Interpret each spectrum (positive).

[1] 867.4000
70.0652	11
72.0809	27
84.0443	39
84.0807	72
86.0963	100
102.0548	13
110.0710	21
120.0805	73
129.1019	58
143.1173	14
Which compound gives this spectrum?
No confident formula. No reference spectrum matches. tR 2.0 min.

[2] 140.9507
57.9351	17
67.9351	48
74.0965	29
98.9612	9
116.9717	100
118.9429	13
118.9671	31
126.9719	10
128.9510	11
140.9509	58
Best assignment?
Reads as inorganic or metal-containing ion. Estimated probability 0.80. tR 2.1 min.

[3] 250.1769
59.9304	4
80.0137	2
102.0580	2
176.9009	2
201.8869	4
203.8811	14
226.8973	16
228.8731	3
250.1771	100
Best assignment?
The ion is C13H25NNaO2+. This ion alone may not settle the call. tR 2.3 min.

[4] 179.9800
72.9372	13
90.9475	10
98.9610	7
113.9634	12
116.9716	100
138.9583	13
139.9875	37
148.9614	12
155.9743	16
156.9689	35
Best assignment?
Reads as inorganic or metal-containing ion. Estimated probability 0.80. tR 2.3 min.

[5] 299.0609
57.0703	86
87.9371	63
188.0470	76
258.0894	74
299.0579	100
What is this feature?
Ion formula probably C12H16N2O3PS+. Estimated probability 0.86. tR 2.7 min.
Peak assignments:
m/z 57.0703 C4H9+
m/z 188.0470 C7H11NO3P+ (loss of C5H5NS)
m/z 299.0579 C12H16N2O3PS+ (precursor)

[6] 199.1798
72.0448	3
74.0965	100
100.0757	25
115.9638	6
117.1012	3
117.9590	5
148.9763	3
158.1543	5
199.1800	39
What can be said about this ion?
Ion C11H23N2O+, likely [M+H]+ of C11H22N2O; structure open. Estimated probability 0.82. tR 3.1 min.
Peak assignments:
m/z 74.0965 C4H12N+ (loss of C7H11NO)
m/z 100.0757 C5H10NO+ (loss of C6H13N)
m/z 158.1543 C9H20NO+ (loss of C2H3N)
m/z 199.1800 C11H23N2O+ (precursor)
Possible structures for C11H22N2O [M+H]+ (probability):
3-cyclohexyl-1,1-diethylurea, CCN(CC)C(=O)NC1CCCCC1 (0.19)
something else (0.81)

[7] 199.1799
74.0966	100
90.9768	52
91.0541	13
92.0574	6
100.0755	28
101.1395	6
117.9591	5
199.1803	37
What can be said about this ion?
Ion formula probably C11H23N2O+. Estimated probability 0.61. tR 4.3 min.
Peak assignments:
m/z 74.0966 C4H12N+ (loss of C7H11NO)
m/z 91.0541 C7H7+ (loss of C4H16N2O)
m/z 100.0755 C5H10NO+ (loss of C6H13N)
m/z 199.1803 C11H23N2O+ (precursor)
Possible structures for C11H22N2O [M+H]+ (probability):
3-cyclohexyl-1,1-diethylurea, CCN(CC)C(=O)NC1CCCCC1 (0.30)
something else (0.70)

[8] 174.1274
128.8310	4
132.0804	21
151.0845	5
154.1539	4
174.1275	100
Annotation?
Ion C12H16N+, likely [M+H]+ of C12H15N; structure open. Estimated probability 0.90. tR 4.4 min.
Peak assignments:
m/z 132.0804 C9H10N+ (loss of C3H6)
m/z 174.1275 C12H16N+ (precursor)

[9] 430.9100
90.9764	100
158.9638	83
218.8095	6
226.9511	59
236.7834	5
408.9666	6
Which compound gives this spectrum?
Reads as inorganic or metal-containing ion. Estimated probability 0.80. tR 5.0 min.

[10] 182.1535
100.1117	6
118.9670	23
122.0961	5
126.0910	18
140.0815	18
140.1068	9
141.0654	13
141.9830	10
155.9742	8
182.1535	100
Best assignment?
Ion formula probably C11H20NO+. This spectrum alone may not be enough to confirm it. tR 5.7 min.

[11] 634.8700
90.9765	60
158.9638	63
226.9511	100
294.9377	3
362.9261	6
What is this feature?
Reads as inorganic or metal-containing ion. Estimated probability 0.80. tR 5.8 min.

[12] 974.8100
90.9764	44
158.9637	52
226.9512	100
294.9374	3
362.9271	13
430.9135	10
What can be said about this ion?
Probably not a sample metabolite as such: salt cluster ion, C14H10O24F6Na13+. Estimated probability 0.88. tR 5.8 min.

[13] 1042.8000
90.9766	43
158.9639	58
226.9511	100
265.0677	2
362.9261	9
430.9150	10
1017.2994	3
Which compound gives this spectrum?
Probably not a sample metabolite as such: salt cluster ion, C15H11O26F6Na14+. Estimated probability 0.90. tR 5.8 min.

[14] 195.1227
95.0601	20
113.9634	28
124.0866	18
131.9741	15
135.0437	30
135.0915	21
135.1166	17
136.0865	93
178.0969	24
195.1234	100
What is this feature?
Ion formula probably C9H15N4O+. Estimated probability 0.70. tR 5.8 min.
Peak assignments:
m/z 95.0601 C5H7N2+ (loss of C4H8N2O)
m/z 124.0866 C6H10N3+ (loss of C3H5NO)
m/z 135.0437 C6H5N3O+•
m/z 135.0915 C8H11N2+ (loss of CH4N2O)
m/z 136.0865 C7H10N3+ (loss of C2H5NO)
m/z 178.0969 C9H12N3O+ (loss of NH3)
m/z 195.1234 C9H15N4O+ (precursor)

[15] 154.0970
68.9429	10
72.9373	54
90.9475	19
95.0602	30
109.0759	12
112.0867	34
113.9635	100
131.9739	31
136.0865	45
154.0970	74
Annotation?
Ion C7H12N3O+, likely [M+H]+ of C7H11N3O; structure open. tR 5.9 min.

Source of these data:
Mass spectrometer: Q Exactive
Study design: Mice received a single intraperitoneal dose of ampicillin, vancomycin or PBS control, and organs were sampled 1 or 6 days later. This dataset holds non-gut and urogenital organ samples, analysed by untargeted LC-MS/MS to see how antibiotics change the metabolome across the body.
Run type: blank
Data set: ABX 3D Mouse Plates 22-28
